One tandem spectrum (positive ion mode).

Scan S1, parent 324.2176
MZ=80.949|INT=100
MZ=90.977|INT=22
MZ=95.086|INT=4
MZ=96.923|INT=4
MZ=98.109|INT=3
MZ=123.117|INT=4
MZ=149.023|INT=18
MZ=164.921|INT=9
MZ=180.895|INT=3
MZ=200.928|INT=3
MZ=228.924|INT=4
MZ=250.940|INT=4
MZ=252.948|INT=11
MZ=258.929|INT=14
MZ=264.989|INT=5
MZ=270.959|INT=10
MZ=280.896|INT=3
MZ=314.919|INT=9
Best ion formula, uncertain: C18H30NO4+. The call may need more than this one scan. Some main peaks are unassigned, so the spectrum may be mixed. Observed at 1216 s.

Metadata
Instrument: Q Exactive Plus
Study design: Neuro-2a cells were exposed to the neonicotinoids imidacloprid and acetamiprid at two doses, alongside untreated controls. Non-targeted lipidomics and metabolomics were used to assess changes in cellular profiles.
Run type: pooled QC
Data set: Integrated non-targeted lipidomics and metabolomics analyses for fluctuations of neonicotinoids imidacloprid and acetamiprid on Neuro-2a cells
